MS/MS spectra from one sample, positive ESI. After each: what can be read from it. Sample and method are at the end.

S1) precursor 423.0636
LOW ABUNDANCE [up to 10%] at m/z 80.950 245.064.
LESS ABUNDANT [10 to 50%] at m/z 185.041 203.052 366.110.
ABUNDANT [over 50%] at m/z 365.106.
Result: Tentative formulas, best first: C14H21ClNaO11+, score 0.09. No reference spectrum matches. Elutes at 18 s.

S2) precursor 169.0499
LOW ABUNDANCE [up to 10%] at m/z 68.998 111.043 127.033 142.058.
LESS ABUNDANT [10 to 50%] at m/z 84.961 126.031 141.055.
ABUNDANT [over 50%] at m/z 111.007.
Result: [M+H]+ of C8H8O4; best candidate, uncertain: 2,6-Dimethoxyquinone, COC1=CC(=O)C=C(OC)C1=O. Class: Organooxygen compounds. Elutes at 100 s.
Chance of each structure for C8H8O4 [M+H]+: 2,6-Dimethoxyquinone, COC1=CC(=O)C=C(OC)C1=O: 0.60 | 2,5-Dimethoxy-1,4-benzoquinone, COC1=CC(=O)C(OC)=CC1=O: 0.14 | 4,5-dimethoxycyclohexa-3,5-diene-1,2-dione, COC1=CC(=O)C(=O)C=C1OC: 0.05 | 3,5-dimethoxycyclohexa-3,5-diene-1,2-dione, COC1=CC(=O)C(=O)C(OC)=C1: 0.04 | other: 0.17
Fragment ions: m/z 68.998 C3HO2+ (C5H8O2 lost) | m/z 111.007 C5H3O3+ (C3H6O lost) | m/z 111.043 C6H7O2+ (C2H2O2 lost) | m/z 141.055 C7H9O3+ (CO lost)

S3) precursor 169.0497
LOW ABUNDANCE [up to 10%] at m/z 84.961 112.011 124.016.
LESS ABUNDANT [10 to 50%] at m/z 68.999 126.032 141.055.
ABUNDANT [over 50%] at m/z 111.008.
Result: [M+H]+ of C8H8O4; best candidate, uncertain: 2,6-Dimethoxyquinone, COC1=CC(=O)C=C(OC)C1=O. Class: Organooxygen compounds. Elutes at 107 s.
Chance of each structure for C8H8O4 [M+H]+: 2,6-Dimethoxyquinone, COC1=CC(=O)C=C(OC)C1=O: 0.60 | 2,5-Dimethoxy-1,4-benzoquinone, COC1=CC(=O)C(OC)=CC1=O: 0.14 | 4,5-dimethoxycyclohexa-3,5-diene-1,2-dione, COC1=CC(=O)C(=O)C=C1OC: 0.05 | 3,5-dimethoxycyclohexa-3,5-diene-1,2-dione, COC1=CC(=O)C(=O)C(OC)=C1: 0.04 | other: 0.17
Fragment ions: m/z 68.999 C3HO2+ (C5H8O2 lost) | m/z 111.008 C5H3O3+ (C3H6O lost) | m/z 141.055 C7H9O3+ (CO lost)

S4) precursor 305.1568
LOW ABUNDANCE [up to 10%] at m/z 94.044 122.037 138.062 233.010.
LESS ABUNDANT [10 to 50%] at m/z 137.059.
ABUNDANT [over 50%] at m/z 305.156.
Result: [M+Na]+ of C12H26O7, probably Hexaethylene glycol, OCCOCCOCCOCCOCCOCCO. Another ion of the same compound would help confirm this. Elutes at 123 s.
Fragment ions: m/z 137.059 C8H9O2+ (C4H17NaO5 lost) | m/z 305.156 C12H26NaO7+ precursor

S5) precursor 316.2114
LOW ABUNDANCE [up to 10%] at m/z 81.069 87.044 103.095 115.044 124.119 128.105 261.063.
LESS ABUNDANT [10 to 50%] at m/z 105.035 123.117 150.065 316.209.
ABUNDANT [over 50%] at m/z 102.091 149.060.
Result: Likely formula C16H29NO5 ([M+H]+, ion C16H30NO5+). Elutes at 138 s.
Chance of each structure for C16H29NO5 [M+H]+: COC(=O)CCC(=O)OCCN1C(C)(C)CC(O)CC1(C)C: 0.21 | COC(=O)CCC(=O)OC1CC(C)(C)N(CCO)C(C)(C)C1 (in silico): 0.06 | other: 0.73
Fragment ions: m/z 81.069 C6H9+ | m/z 87.044 C4H7O2+ | m/z 102.091 C5H12NO+ | m/z 105.035 C7H5O+ | m/z 123.117 C9H15+ (C7H15NO5 lost) | m/z 149.060 C9H9O2+ (C7H21NO3 lost) | m/z 316.209 C16H30NO5+ precursor

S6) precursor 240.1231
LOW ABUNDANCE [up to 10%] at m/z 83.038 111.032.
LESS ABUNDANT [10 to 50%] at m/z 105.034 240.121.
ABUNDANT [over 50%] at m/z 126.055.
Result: Tentative composition C12H18NO4+. Elutes at 160 s.
Fragment ions: m/z 105.034 C7H5O+ (C5H13NO3 lost) | m/z 126.055 C6H8NO2+ (C6H10O2 lost) | m/z 240.121 C12H18NO4+ precursor

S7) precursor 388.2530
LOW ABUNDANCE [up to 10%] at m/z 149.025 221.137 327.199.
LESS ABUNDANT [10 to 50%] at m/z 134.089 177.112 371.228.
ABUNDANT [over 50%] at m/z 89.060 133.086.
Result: [M+NH4]+ of C16H34O9, probably Octaethylene glycol, OCCOCCOCCOCCOCCOCCOCCOCCO. Elutes at 169 s.
Chance of each structure for C16H34O9 [M+NH4]+: Octaethylene glycol, OCCOCCOCCOCCOCCOCCOCCOCCO: 0.88 | other: 0.12
Fragment ions: m/z 89.060 C4H9O2+ | m/z 133.086 C6H13O3+ | m/z 149.025 C8H5O3+ | m/z 177.112 C8H17O4+ | m/z 327.199 C14H31O8+ (C2H7NO lost) | m/z 371.228 C16H35O9+ (NH3 lost)

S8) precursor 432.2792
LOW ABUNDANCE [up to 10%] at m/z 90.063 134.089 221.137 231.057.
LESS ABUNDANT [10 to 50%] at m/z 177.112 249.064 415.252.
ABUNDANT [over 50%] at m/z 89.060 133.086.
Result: [M+NH4]+ of C18H38O10, probably Nonaethylene glycol, OCCOCCOCCOCCOCCOCCOCCOCCOCCO. Class: Organooxygen compounds. Elutes at 180 s.
Chance of each structure for C18H38O10 [M+NH4]+: Nonaethylene glycol, OCCOCCOCCOCCOCCOCCOCCOCCOCCO: 0.86 | other: 0.14
Fragment ions: m/z 89.060 C4H9O2+ | m/z 133.086 C6H13O3+ | m/z 177.112 C8H17O4+ | m/z 221.137 C10H21O5+ | m/z 415.252 C18H39O10+ (NH3 lost)

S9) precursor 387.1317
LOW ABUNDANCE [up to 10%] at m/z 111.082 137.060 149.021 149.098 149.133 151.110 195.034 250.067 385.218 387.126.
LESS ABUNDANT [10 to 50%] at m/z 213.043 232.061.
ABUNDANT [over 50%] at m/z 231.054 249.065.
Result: Tentative formulas, best first: C23H19N2O4+, score 0.10. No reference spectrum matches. Elutes at 181 s.

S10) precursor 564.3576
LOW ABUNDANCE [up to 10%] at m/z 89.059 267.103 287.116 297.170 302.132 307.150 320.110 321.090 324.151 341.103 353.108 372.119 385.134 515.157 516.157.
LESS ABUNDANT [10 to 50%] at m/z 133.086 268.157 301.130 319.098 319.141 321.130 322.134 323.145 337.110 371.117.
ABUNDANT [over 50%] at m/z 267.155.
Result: Tentative composition C24H54NO13+. Much of the strong signal is not assigned to this ion. Elutes at 200 s.

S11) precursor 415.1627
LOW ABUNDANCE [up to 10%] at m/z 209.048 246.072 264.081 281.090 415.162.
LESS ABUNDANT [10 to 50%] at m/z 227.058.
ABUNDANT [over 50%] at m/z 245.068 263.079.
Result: Tentative composition C19H27O10+. May be an in-source fragment. Much of the strong signal is not assigned to this ion. Elutes at 213 s.

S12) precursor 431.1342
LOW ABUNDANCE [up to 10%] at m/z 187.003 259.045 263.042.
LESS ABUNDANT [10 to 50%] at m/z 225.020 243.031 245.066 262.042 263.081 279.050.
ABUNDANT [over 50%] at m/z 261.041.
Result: Reads as iron adduct ion (FeC18H31O8+). Elutes at 213 s.

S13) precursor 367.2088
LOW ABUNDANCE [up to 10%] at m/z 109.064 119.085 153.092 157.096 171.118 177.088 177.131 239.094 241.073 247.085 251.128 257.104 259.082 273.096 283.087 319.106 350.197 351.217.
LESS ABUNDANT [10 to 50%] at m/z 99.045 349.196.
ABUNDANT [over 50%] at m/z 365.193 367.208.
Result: Tentative composition C18H32NaO6+. A better scan would help confirm this. Elutes at 218 s.

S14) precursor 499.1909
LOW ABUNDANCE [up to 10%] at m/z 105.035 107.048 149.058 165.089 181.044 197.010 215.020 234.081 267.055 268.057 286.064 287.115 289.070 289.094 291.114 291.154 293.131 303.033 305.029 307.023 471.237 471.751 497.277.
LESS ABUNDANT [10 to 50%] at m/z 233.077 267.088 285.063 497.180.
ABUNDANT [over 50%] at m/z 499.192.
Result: Tentative composition C25H32NaO9+. Another ion of the same compound would help confirm this. Elutes at 221 s.
Fragment ions: m/z 105.035 C7H5O+ | m/z 149.058 C7H10NaO2+ | m/z 197.010 C8H5O6+ | m/z 215.020 C8H7O7+ | m/z 233.077 C11H14NaO4+ | m/z 267.088 C13H15O6+ | m/z 285.063 C12H13O8+ | m/z 287.115 C13H19O7+ | m/z 289.094 C12H17O8+ | m/z 291.154 C15H24NaO4+ | m/z 293.131 C23H17+ | m/z 499.192 C25H32NaO9+ precursor

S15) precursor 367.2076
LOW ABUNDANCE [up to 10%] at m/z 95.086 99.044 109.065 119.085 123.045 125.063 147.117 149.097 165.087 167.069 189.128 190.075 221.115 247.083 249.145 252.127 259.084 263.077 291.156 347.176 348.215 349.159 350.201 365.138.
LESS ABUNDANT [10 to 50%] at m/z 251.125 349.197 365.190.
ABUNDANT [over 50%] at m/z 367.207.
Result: Tentative composition C18H32NaO6+. A better scan would help confirm this. Elutes at 229 s.

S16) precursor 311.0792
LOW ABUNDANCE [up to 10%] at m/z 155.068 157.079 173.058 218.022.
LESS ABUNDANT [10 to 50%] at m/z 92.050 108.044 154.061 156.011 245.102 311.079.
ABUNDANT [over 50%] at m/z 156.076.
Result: [M+H]+ of C12H14N4O4S, probably Sulfadimethoxine, COc1cc(NS(=O)(=O)c2ccc(N)cc2)nc(OC)n1. Class: Benzene and substituted derivatives. Elutes at 232 s.
Chance of each structure for C12H14N4O4S [M+H]+: Sulfadimethoxine, COc1cc(NS(=O)(=O)c2ccc(N)cc2)nc(OC)n1: 0.79 | sulphamoprine, COc1cc(OC)nc(NS(=O)(=O)c2ccc(N)cc2)n1: 0.09 | Sulfadoxine, COc1ncnc(NS(=O)(=O)c2ccc(N)cc2)c1OC: 0.05 | other: 0.07
Fragment ions: m/z 92.050 C6H6N+ | m/z 108.044 C6H6NO+ | m/z 154.061 C6H8N3O2+ (C6H7NO2S lost) | m/z 156.011 C6H6NO2S+ (C6H9N3O2 lost) | m/z 156.076 C6H10N3O2+ (C6H5NO2S lost) | m/z 245.102 C12H13N4O2+ (H2O2S lost) | m/z 311.079 C12H15N4O4S+ precursor

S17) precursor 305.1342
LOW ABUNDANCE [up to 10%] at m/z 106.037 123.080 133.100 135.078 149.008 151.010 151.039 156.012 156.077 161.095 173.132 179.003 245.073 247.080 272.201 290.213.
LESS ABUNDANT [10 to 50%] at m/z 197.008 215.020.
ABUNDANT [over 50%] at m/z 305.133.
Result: Tentative composition C15H22NaO5+. A better scan would help confirm this. Elutes at 232 s.

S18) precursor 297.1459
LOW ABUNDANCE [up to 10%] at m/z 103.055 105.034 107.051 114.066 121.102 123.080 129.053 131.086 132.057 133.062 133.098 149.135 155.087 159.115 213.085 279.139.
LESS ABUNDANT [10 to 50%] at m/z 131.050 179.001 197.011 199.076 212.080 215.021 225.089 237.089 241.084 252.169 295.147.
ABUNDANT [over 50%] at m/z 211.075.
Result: Likely formula C19H20O3 ([M+H]+, ion C19H21O3+). A better scan would help confirm this. Elutes at 233 s.
Chance of each structure for C19H20O3 [M+H]+: acerogenin C, O=C1CCCCc2ccc(O)c(c2)Oc2ccc(cc2)CC1: 0.07 | Acerogenin L, O=C1CCCCc2ccc(cc2)Oc2cc(ccc2O)CC1: 0.06 | other: 0.87
Fragment ions: m/z 103.055 C8H7+ (C11H14O3 lost) | m/z 105.034 C7H5O+ (C12H16O2 lost) | m/z 107.051 C7H7O+ (C12H14O2 lost) | m/z 121.102 C9H13+ (C10H8O3 lost) | m/z 123.080 C8H11O+ (C11H10O2 lost) | m/z 129.053 C6H9O3+ (C13H12 lost) | m/z 131.050 C9H7O+ (C10H14O2 lost) | m/z 131.086 C10H11+ (C9H10O3 lost) | m/z 155.087 C12H11+ (C7H10O3 lost) | m/z 159.115 C12H15+ (C7H6O3 lost) | m/z 199.076 C13H11O2+ (C6H10O lost) | m/z 211.075 C14H11O2+ (C5H10O lost) | m/z 225.089 C15H13O2+ (C4H8O lost) | m/z 237.089 C16H13O2+ (C3H8O lost) | m/z 241.084 C15H13O3+ (C4H8 lost) | m/z 279.139 C19H19O2+ (H2O lost)

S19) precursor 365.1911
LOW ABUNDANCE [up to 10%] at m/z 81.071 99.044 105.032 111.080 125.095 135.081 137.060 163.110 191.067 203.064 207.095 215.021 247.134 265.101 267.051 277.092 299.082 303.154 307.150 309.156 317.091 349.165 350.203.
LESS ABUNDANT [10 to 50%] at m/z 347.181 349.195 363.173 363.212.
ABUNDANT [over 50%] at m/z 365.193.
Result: Neutral losses: H2O to 347.181. Low-mass fragments fit 81.071 C6H9+. No formula scored well. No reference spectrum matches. Elutes at 238 s.

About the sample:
Source: Homo sapiens
Acquired on: maXis
Preparation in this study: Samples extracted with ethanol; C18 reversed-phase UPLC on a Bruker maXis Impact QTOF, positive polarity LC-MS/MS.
Material: oral cavity swab
Clinical group: healthy late preterm infant
Method: C18 RP-UPLC maXis Impact positive mode
